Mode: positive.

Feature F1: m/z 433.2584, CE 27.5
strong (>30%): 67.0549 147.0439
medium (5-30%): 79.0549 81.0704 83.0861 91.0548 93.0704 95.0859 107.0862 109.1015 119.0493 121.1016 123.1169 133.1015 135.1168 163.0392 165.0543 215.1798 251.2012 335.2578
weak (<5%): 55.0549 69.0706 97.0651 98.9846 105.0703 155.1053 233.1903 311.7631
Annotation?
Ion C25H37O6+, likely [M+H]+ of C25H36O6; structure open.
Peak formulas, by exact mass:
  335.2578 = C21H35O3+ (C4H2O3 lost)
  251.2012 = C16H27O2+ (C9H10O4 lost)
  233.1903 = C16H25O+
  215.1798 = C16H23+
  165.0543 = C9H9O3+
  163.0392 = C9H7O3+
  147.0439 = C9H7O2+
  135.1168 = C10H15+
  133.1015 = C10H13+
  123.1169 = C9H15+
  121.1016 = C9H13+
  119.0493 = C8H7O+
  109.1015 = C8H13+
  107.0862 = C8H11+
  97.0651 = C6H9O+
  95.0859 = C7H11+
  93.0704 = C7H9+
  91.0548 = C7H7+
  83.0861 = C6H11+
  81.0704 = C6H9+
  79.0549 = C6H7+
  69.0706 = C5H9+
  67.0549 = C5H7+
  55.0549 = C4H7+

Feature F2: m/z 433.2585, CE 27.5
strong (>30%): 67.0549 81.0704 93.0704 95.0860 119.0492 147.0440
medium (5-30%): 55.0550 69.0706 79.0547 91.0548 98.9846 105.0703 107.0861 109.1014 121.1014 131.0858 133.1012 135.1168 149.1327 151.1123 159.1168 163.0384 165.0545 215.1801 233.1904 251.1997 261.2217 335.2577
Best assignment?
Ion C25H37O6+, likely [M+H]+ of C25H36O6; structure open.
Peak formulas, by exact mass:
  335.2577 = C21H35O3+ (C4H2O3 lost)
  261.2217 = C18H29O+ (C7H8O5 lost)
  233.1904 = C16H25O+
  215.1801 = C16H23+
  165.0545 = C9H9O3+
  163.0384 = C9H7O3+
  159.1168 = C12H15+
  151.1123 = C10H15O+
  149.1327 = C11H17+
  147.0440 = C9H7O2+
  135.1168 = C10H15+
  133.1012 = C10H13+
  131.0858 = C10H11+
  121.1014 = C9H13+
  119.0492 = C8H7O+
  109.1014 = C8H13+
  107.0861 = C8H11+
  105.0703 = C8H9+
  95.0860 = C7H11+
  93.0704 = C7H9+
  91.0548 = C7H7+
  81.0704 = C6H9+
  79.0547 = C6H7+
  69.0706 = C5H9+
  67.0549 = C5H7+
  55.0550 = C4H7+

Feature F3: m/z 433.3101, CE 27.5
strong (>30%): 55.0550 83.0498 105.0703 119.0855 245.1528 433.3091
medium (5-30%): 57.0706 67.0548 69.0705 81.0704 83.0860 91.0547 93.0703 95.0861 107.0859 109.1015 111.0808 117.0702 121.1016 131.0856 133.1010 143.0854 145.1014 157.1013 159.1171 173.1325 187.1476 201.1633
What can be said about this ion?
Best ion formula, uncertain: C30H41O2+.
Peak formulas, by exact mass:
  433.3091 = C30H41O2+ precursor
  201.1633 = C15H21+
  187.1476 = C14H19+
  173.1325 = C13H17+
  159.1171 = C12H15+
  157.1013 = C12H13+
  145.1014 = C11H13+
  143.0854 = C11H11+
  133.1010 = C10H13+
  131.0856 = C10H11+
  121.1016 = C9H13+
  119.0855 = C9H11+
  117.0702 = C9H9+
  111.0808 = C7H11O+
  109.1015 = C8H13+
  107.0859 = C8H11+
  105.0703 = C8H9+
  95.0861 = C7H11+
  93.0703 = C7H9+
  91.0547 = C7H7+
  83.0860 = C6H11+
  83.0498 = C5H7O+
  81.0704 = C6H9+
  69.0705 = C5H9+
  67.0548 = C5H7+
  57.0706 = C4H9+
  55.0550 = C4H7+

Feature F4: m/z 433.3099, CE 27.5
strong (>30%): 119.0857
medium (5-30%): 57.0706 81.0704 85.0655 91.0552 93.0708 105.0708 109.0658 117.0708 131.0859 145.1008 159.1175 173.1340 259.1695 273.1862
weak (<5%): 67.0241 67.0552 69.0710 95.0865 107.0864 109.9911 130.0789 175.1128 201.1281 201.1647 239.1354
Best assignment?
Best ion formula, uncertain: C30H41O2+.
Peak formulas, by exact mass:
  273.1862 = C18H25O2+ (C12H16 lost)
  259.1695 = C17H23O2+ (C13H18 lost)
  201.1647 = C15H21+
  175.1128 = C12H15O+
  159.1175 = C12H15+
  145.1008 = C11H13+
  131.0859 = C10H11+
  119.0857 = C9H11+
  117.0708 = C9H9+
  109.0658 = C7H9O+
  107.0864 = C8H11+
  105.0708 = C8H9+
  95.0865 = C7H11+
  93.0708 = C7H9+
  91.0552 = C7H7+
  85.0655 = C5H9O+
  81.0704 = C6H9+
  67.0552 = C5H7+
  57.0706 = C4H9+

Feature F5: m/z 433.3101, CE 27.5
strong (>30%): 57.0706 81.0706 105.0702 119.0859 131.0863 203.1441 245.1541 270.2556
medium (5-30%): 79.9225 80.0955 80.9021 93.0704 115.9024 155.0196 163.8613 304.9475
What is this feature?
Best ion formula, uncertain: C30H41O2+.
Peak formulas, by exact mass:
  245.1541 = C16H21O2+ (C14H20 lost)
  203.1441 = C14H19O+
  131.0863 = C10H11+
  119.0859 = C9H11+
  105.0702 = C8H9+
  93.0704 = C7H9+
  81.0706 = C6H9+
  57.0706 = C4H9+

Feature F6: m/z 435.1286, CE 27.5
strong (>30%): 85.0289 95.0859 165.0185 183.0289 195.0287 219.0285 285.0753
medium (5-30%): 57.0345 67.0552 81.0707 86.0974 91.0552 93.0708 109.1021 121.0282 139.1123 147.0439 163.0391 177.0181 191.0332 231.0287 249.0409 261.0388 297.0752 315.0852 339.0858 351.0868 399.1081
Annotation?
Mass differences fit 2 H2O to 399.1081. By mass alone: 139.1123 C9H15O+, 95.0859 C7H11+, 85.0289 C4H5O2+. Formula: undetermined. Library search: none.

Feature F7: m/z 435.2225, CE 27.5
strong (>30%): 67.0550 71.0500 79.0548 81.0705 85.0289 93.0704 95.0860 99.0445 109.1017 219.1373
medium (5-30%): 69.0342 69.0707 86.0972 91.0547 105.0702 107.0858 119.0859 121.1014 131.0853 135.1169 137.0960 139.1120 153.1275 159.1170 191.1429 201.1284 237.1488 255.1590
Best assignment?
Mass differences fit C6H12O6 to 255.1590. By mass alone: 159.1170 C12H15+, 153.1275 C10H17O+, 139.1120 C9H15O+, 137.0960 C9H13O+, 135.1169 C10H15+, 131.0853 C10H11+, 121.1014 C9H13+, 119.0859 C9H11+, 109.1017 C8H13+, 107.0858 C8H11+, 105.0702 C8H9+, 99.0445 C5H7O2+, 95.0860 C7H11+, 93.0704 C7H9+, 91.0547 C7H7+, 85.0289 C4H5O2+, 81.0705 C6H9+, 79.0548 C6H7+. Formula: undetermined. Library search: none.

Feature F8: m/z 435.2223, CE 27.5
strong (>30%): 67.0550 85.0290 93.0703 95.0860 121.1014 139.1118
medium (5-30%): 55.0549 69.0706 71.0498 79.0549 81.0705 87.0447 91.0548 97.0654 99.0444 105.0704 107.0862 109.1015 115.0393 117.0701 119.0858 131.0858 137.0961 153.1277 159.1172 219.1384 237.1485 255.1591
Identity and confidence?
Ion C20H35O10+, likely [M+H]+ of C20H34O10; structure open.
Peak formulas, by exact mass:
  255.1591 = C14H23O4+ (C6H12O6 lost)
  237.1485 = C14H21O3+ (C6H14O7 lost)
  219.1384 = C14H19O2+
  159.1172 = C12H15+
  153.1277 = C10H17O+
  139.1118 = C9H15O+
  137.0961 = C9H13O+
  131.0858 = C10H11+
  121.1014 = C9H13+
  119.0858 = C9H11+
  117.0701 = C9H9+
  115.0393 = C5H7O3+
  109.1015 = C8H13+
  107.0862 = C8H11+
  105.0704 = C8H9+
  99.0444 = C5H7O2+
  97.0654 = C6H9O+
  95.0860 = C7H11+
  93.0703 = C7H9+
  91.0548 = C7H7+
  87.0447 = C4H7O2+
  85.0290 = C4H5O2+
  81.0705 = C6H9+
  79.0549 = C6H7+
  71.0498 = C4H7O+
  69.0706 = C5H9+
  67.0550 = C5H7+
  55.0549 = C4H7+

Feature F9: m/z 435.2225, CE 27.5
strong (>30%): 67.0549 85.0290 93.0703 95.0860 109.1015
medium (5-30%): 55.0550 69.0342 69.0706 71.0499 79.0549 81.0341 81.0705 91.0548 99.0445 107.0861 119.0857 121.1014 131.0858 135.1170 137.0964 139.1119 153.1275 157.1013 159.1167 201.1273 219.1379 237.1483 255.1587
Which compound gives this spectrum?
Ion C20H35O10+, likely [M+H]+ of C20H34O10; structure open.
Peak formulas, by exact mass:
  255.1587 = C14H23O4+ (C6H12O6 lost)
  237.1483 = C14H21O3+ (C6H14O7 lost)
  219.1379 = C14H19O2+
  201.1273 = C14H17O+
  159.1167 = C12H15+
  157.1013 = C12H13+
  153.1275 = C10H17O+
  139.1119 = C9H15O+
  137.0964 = C9H13O+
  135.1170 = C10H15+
  131.0858 = C10H11+
  121.1014 = C9H13+
  119.0857 = C9H11+
  109.1015 = C8H13+
  107.0861 = C8H11+
  99.0445 = C5H7O2+
  95.0860 = C7H11+
  93.0703 = C7H9+
  91.0548 = C7H7+
  85.0290 = C4H5O2+
  81.0705 = C6H9+
  81.0341 = C5H5O+
  79.0549 = C6H7+
  71.0499 = C4H7O+
  69.0706 = C5H9+
  69.0342 = C4H5O+
  67.0549 = C5H7+
  55.0550 = C4H7+

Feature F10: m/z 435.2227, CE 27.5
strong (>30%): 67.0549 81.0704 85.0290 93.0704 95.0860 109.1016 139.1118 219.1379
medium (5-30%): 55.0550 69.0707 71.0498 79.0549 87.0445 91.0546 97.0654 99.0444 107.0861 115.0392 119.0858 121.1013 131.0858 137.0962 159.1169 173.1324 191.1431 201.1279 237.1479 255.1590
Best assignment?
Ion C20H35O10+, likely [M+H]+ of C20H34O10; structure open.
Peak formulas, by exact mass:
  255.1590 = C14H23O4+ (C6H12O6 lost)
  237.1479 = C14H21O3+ (C6H14O7 lost)
  219.1379 = C14H19O2+
  201.1279 = C14H17O+
  191.1431 = C13H19O+
  173.1324 = C13H17+
  159.1169 = C12H15+
  139.1118 = C9H15O+
  137.0962 = C9H13O+
  131.0858 = C10H11+
  121.1013 = C9H13+
  119.0858 = C9H11+
  115.0392 = C5H7O3+
  109.1016 = C8H13+
  107.0861 = C8H11+
  99.0444 = C5H7O2+
  97.0654 = C6H9O+
  95.0860 = C7H11+
  93.0704 = C7H9+
  91.0546 = C7H7+
  87.0445 = C4H7O2+
  85.0290 = C4H5O2+
  81.0704 = C6H9+
  79.0549 = C6H7+
  71.0498 = C4H7O+
  69.0707 = C5H9+
  67.0549 = C5H7+
  55.0550 = C4H7+

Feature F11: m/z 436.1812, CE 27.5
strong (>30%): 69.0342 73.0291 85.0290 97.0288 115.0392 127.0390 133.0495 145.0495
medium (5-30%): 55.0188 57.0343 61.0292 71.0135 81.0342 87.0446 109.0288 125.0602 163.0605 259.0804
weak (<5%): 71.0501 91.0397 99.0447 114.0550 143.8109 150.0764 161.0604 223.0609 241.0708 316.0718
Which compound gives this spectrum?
Tentatively guaiacol-GX, COc1ccccc1OC1OC(COC2OCC(O)C(O)C2O)C(O)C(O)C1O or a related isomer (C18H26O11, [M+NH4]+).
Ranked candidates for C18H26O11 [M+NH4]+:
  guaiacol-GX, COc1ccccc1OC1OC(COC2OCC(O)C(O)C2O)C(O)C(O)C1O, p=26%
  something else, p=74%
Peak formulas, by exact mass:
  241.0708 = C11H13O6+ (C7H17NO5 lost)
  223.0609 = C11H11O5+
  163.0605 = C6H11O5+
  150.0764 = C5H12NO4+
  145.0495 = C6H9O4+
  133.0495 = C5H9O4+
  127.0390 = C6H7O3+
  125.0602 = C7H9O2+
  115.0392 = C5H7O3+
  109.0288 = C6H5O2+
  99.0447 = C5H7O2+
  97.0288 = C5H5O2+
  87.0446 = C4H7O2+
  85.0290 = C4H5O2+
  81.0342 = C5H5O+
  73.0291 = C3H5O2+
  71.0135 = C3H3O2+
  69.0342 = C4H5O+
  61.0292 = C2H5O2+
  57.0343 = C3H5O+
  55.0188 = C3H3O+

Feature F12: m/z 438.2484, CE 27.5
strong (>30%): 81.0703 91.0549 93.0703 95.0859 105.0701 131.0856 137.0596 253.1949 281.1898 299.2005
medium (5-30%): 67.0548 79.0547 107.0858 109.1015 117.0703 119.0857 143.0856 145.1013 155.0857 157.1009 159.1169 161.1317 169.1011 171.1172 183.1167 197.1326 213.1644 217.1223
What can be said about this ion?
Ion C23H36NO7+, likely [M+NH4]+ of C23H32O7; structure open.
Peak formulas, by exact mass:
  299.2005 = C20H27O2+ (C3H9NO5 lost)
  281.1898 = C20H25O+ (C3H11NO6 lost)
  253.1949 = C19H25+ (C4H11NO7 lost)
  217.1223 = C14H17O2+
  213.1644 = C16H21+
  197.1326 = C15H17+
  183.1167 = C14H15+
  171.1172 = C13H15+
  169.1011 = C13H13+
  161.1317 = C12H17+
  159.1169 = C12H15+
  157.1009 = C12H13+
  155.0857 = C12H11+
  145.1013 = C11H13+
  143.0856 = C11H11+
  137.0596 = C8H9O2+
  131.0856 = C10H11+
  119.0857 = C9H11+
  117.0703 = C9H9+
  109.1015 = C8H13+
  107.0858 = C8H11+
  105.0701 = C8H9+
  95.0859 = C7H11+
  93.0703 = C7H9+
  91.0549 = C7H7+
  81.0703 = C6H9+
  79.0547 = C6H7+
  67.0548 = C5H7+

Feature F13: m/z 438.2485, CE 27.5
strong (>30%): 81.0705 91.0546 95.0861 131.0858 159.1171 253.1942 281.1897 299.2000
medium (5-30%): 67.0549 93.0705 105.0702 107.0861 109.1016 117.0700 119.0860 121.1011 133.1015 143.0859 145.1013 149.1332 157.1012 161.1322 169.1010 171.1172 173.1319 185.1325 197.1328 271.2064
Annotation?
Ion C23H36NO7+, likely [M+NH4]+ of C23H32O7; structure open.
Peak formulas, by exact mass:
  299.2000 = C20H27O2+ (C3H9NO5 lost)
  281.1897 = C20H25O+ (C3H11NO6 lost)
  271.2064 = C19H27O+ (C4H9NO6 lost)
  197.1328 = C15H17+
  185.1325 = C14H17+
  173.1319 = C13H17+
  171.1172 = C13H15+
  169.1010 = C13H13+
  161.1322 = C12H17+
  159.1171 = C12H15+
  157.1012 = C12H13+
  149.1332 = C11H17+
  145.1013 = C11H13+
  143.0859 = C11H11+
  133.1015 = C10H13+
  131.0858 = C10H11+
  121.1011 = C9H13+
  119.0860 = C9H11+
  117.0700 = C9H9+
  109.1016 = C8H13+
  107.0861 = C8H11+
  105.0702 = C8H9+
  95.0861 = C7H11+
  93.0705 = C7H9+
  91.0546 = C7H7+
  81.0705 = C6H9+
  67.0549 = C5H7+

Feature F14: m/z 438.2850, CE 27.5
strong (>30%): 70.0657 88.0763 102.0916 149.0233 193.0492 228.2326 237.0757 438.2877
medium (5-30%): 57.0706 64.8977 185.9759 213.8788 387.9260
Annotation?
Best ion formula, uncertain: C24H40NO6+.
Peak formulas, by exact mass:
  438.2877 = C24H40NO6+ precursor
  237.0757 = C12H13O5+
  228.2326 = C14H30NO+
  193.0492 = C10H9O4+
  149.0233 = C8H5O3+
  102.0916 = C5H12NO+
  88.0763 = C4H10NO+
  70.0657 = C4H8N+
  57.0706 = C4H9+

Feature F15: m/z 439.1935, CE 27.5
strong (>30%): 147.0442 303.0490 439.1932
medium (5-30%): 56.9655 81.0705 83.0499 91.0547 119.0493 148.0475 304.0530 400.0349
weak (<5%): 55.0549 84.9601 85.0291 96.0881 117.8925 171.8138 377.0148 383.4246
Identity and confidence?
By mass alone: 91.0547 C7H7+, 81.0705 C6H9+. Formula: undetermined. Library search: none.

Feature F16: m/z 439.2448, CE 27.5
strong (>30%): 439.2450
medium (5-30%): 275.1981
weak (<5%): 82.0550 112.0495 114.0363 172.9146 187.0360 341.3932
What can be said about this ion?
Best ion formula, uncertain: C25H36NaO5+.
Peak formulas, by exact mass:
  439.2450 = C25H36NaO5+ precursor
  275.1981 = C16H28NaO2+ (C9H8O3 lost)
  187.0360 = C9H8NaO3+

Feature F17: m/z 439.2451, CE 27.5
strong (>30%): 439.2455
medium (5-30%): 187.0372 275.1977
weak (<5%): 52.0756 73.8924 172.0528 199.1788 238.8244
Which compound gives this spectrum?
Best ion formula, uncertain: C25H36NaO5+.
Peak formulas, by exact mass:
  439.2455 = C25H36NaO5+ precursor
  275.1977 = C16H28NaO2+ (C9H8O3 lost)
  187.0372 = C9H8NaO3+
  172.0528 = C11H8O2+•

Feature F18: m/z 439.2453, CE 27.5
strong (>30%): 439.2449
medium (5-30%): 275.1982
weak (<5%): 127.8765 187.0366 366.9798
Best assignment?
Best ion formula, uncertain: C25H36NaO5+.
Peak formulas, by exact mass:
  439.2449 = C25H36NaO5+ precursor
  275.1982 = C16H28NaO2+ (C9H8O3 lost)
  187.0366 = C9H8NaO3+

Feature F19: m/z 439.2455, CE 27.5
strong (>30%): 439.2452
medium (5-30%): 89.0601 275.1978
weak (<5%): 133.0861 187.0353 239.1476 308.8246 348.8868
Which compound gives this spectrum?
Ion C25H36NaO5+, likely [M+Na]+ of C25H36O5; structure open.
Peak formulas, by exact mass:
  439.2452 = C25H36NaO5+ precursor
  275.1978 = C16H28NaO2+ (C9H8O3 lost)

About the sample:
Source given for the study: Ginkgo biloba
Mass spectrometer: Q Exactive
Dataset: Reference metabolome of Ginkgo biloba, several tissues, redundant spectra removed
